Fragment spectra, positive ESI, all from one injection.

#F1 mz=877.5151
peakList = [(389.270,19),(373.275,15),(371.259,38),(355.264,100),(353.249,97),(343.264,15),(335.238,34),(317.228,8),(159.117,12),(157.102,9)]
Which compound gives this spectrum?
Low-mass fragments fit 159.117 C12H15+, 157.102 C12H13+. No formula scored well. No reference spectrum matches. RT 1080 s.

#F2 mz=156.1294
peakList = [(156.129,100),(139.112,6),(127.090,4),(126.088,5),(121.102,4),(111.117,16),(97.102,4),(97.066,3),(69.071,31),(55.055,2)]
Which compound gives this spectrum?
No formula scored well. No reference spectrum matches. RT 1084 s.

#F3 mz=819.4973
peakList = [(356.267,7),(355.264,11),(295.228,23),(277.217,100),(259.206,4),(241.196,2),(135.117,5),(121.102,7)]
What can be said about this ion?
Low-mass fragments fit 135.117 C10H15+, 121.102 C9H13+. No formula scored well. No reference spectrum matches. RT 1085 s.

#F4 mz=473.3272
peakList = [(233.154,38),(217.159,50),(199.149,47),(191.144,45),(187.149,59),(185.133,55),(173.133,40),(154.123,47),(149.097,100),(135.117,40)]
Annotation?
Low-mass fragments fit 173.133 C13H17+, 149.097 C10H13O+, 135.117 C10H15+. No formula scored well. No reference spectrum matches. RT 1080 s.

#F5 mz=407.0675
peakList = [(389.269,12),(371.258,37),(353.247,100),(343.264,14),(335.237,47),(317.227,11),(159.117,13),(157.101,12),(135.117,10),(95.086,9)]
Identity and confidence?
Low-mass fragments fit 135.117 C10H15+, 95.086 C7H11+. No formula scored well. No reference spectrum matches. RT 1080 s.

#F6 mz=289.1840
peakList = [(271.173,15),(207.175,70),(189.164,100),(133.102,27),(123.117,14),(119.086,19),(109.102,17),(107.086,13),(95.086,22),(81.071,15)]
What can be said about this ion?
Losses from the precursor: H2O to 271.173. Formula candidates: C15H29O3S+ (score 0.76, explains 100%). If C15H29O3S+: assigned ions: 271.173 C15H27O2S+, 207.175 C14H23O+, 189.164 C14H21+, 133.102 C10H13+, 123.117 C9H15+, 119.086 C9H11+, 109.102 C8H13+, 107.086 C8H11+, 95.086 C7H11+, 81.071 C6H9+. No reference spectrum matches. RT 1083 s.

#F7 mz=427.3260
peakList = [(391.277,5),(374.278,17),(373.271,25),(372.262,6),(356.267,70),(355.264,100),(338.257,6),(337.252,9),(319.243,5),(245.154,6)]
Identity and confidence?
Ion formula C24H44NO5+; adduct and structure open. The selected precursor is its M+1 isotope peak. RT 1080 s.

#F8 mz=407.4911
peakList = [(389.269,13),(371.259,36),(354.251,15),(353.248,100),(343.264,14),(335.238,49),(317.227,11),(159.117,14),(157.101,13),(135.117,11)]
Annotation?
Low-mass fragments fit 159.117 C12H15+, 157.101 C12H13+, 135.117 C10H15+. No formula scored well. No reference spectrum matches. RT 1081 s.

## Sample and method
Organism or sample type: Mus musculus
Acquired on: Q-Exactive
Study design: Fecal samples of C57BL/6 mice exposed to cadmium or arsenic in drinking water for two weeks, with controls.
Method: nanoLC Q-Exactive positive DDA
Material: feces
Time: 2 weeks exposure
Medium: drinking water
Strain: C57BL/6
Title: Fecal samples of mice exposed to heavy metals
